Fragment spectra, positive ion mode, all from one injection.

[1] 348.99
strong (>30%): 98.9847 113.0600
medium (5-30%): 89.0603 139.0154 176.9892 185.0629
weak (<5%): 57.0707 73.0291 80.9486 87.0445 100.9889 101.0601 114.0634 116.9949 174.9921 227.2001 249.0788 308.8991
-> Fragments with one fitting formula: 113.0600 C6H9O2+, 89.0603 C4H9O2+. Elutes at 14.2 min.

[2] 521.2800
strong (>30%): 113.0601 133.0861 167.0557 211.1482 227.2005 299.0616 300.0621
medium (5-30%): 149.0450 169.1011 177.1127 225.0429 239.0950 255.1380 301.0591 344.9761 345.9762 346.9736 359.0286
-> Fragments with one fitting formula: 149.0450 C5H9O5+, 113.0601 C6H9O2+. Elutes at 14.3 min.

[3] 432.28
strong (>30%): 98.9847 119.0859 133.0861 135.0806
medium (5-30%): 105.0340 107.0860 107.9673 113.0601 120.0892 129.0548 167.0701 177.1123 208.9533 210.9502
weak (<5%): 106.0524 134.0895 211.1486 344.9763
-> Fragments with one fitting formula: 135.0806 C9H11O+, 129.0548 C6H9O3+, 119.0859 C9H11+, 113.0601 C6H9O2+, 107.0860 C8H11+. Elutes at 14.1 min.

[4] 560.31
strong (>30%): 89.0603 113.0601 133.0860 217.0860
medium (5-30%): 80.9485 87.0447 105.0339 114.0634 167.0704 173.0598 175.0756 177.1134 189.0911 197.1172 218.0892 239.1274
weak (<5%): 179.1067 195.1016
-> Fragments with one fitting formula: 113.0601 C6H9O2+, 89.0603 C4H9O2+, 87.0447 C4H7O2+. Possible markers: 89.0603 (polyethylene glycol unit). Elutes at 14.1 min.

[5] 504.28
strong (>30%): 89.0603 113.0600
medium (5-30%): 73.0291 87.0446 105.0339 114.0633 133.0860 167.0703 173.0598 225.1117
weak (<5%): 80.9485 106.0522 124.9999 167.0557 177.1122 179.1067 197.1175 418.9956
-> Fragments with one fitting formula: 113.0600 C6H9O2+, 89.0603 C4H9O2+, 87.0446 C4H7O2+, 73.0291 C3H5O2+. Possible markers: 89.0603 (polyethylene glycol unit). Elutes at 14.1 min.

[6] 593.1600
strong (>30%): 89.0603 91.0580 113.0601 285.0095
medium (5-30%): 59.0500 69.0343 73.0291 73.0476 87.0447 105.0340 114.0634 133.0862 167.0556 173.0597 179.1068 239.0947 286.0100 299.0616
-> Fragments with one fitting formula: 113.0601 C6H9O2+, 89.0603 C4H9O2+, 87.0447 C4H7O2+, 73.0291 C3H5O2+, 69.0343 C4H5O+, 59.0500 C3H7O+. Possible markers: 89.0603 (polyethylene glycol unit). Elutes at 14.2 min.

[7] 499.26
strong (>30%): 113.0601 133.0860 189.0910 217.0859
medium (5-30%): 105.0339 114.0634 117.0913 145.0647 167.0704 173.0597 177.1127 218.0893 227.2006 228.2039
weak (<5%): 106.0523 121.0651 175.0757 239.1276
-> Fragments with one fitting formula: 117.0913 C6H13O2+, 113.0601 C6H9O2+. Elutes at 14.1 min.

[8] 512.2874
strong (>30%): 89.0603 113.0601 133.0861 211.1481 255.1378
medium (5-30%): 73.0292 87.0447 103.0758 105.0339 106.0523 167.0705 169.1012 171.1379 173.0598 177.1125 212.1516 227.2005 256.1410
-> Fragments with one fitting formula: 113.0601 C6H9O2+, 103.0758 C5H11O2+, 89.0603 C4H9O2+, 87.0447 C4H7O2+, 73.0292 C3H5O2+. Possible markers: 89.0603 (polyethylene glycol unit). Elutes at 14.1 min.

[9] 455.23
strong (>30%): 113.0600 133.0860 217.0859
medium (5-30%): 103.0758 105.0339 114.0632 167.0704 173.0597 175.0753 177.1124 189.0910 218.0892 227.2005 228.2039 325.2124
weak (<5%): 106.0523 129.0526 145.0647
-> Fragments with one fitting formula: 113.0600 C6H9O2+, 103.0758 C5H11O2+. Elutes at 14.1 min.

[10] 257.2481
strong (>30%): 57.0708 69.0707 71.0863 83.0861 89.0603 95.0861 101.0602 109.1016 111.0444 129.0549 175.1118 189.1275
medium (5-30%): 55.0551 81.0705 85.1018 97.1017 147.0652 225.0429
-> Fragments with one fitting formula: 101.0602 C5H9O2+, 97.1017 C7H13+, 89.0603 C4H9O2+, 85.1018 C6H13+, 83.0861 C6H11+, 71.0863 C5H11+, 69.0707 C5H9+. Possible markers: 89.0603 (polyethylene glycol unit). Elutes at 14.2 min.

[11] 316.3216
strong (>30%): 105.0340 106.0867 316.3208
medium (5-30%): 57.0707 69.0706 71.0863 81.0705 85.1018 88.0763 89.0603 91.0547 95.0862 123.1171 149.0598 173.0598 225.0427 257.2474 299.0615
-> Fragments with one fitting formula: 106.0867 C4H12NO2+, 95.0862 C7H11+, 91.0547 C7H7+, 89.0603 C4H9O2+, 88.0763 C4H10NO+, 85.1018 C6H13+, 81.0705 C6H9+, 71.0863 C5H11+, 69.0706 C5H9+. Possible markers: 91.0547 (benzyl or tropylium), 89.0603 (polyethylene glycol unit). Elutes at 14.1 min.

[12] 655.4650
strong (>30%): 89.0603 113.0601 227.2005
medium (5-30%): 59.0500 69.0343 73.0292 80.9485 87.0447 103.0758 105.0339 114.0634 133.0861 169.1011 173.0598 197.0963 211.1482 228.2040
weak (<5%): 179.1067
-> Fragments with one fitting formula: 113.0601 C6H9O2+, 103.0758 C5H11O2+, 89.0603 C4H9O2+, 87.0447 C4H7O2+, 73.0292 C3H5O2+, 69.0343 C4H5O+, 59.0500 C3H7O+. Possible markers: 89.0603 (polyethylene glycol unit). Elutes at 14.2 min.

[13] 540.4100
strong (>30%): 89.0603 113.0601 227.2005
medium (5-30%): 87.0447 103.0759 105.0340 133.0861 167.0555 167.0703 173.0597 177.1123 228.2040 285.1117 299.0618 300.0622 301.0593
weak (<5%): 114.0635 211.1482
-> Fragments with one fitting formula: 113.0601 C6H9O2+, 103.0759 C5H11O2+, 89.0603 C4H9O2+, 87.0447 C4H7O2+. Possible markers: 89.0603 (polyethylene glycol unit). Elutes at 14.3 min.

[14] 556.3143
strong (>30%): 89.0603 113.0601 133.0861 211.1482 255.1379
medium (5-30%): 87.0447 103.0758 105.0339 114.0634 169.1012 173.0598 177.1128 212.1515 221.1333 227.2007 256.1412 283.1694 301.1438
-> Fragments with one fitting formula: 113.0601 C6H9O2+, 103.0758 C5H11O2+, 89.0603 C4H9O2+, 87.0447 C4H7O2+. Possible markers: 89.0603 (polyethylene glycol unit). Elutes at 14.2 min.

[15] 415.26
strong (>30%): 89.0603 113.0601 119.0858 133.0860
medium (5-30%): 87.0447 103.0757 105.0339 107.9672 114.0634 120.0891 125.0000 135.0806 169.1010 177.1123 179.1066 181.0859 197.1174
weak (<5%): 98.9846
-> Fragments with one fitting formula: 119.0858 C9H11+, 113.0601 C6H9O2+, 103.0757 C5H11O2+, 89.0603 C4H9O2+, 87.0447 C4H7O2+. Possible markers: 89.0603 (polyethylene glycol unit). Elutes at 14.2 min.

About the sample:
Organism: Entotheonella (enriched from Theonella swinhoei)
Mass spectrometer: Q Exactive
Preparation in this study: Whole sponge extracts and extracts of Entotheonella-enriched cell fractions from differential centrifugation; UPLC-MS/MS or nanoLC-MS/MS on a Q Exactive.
Data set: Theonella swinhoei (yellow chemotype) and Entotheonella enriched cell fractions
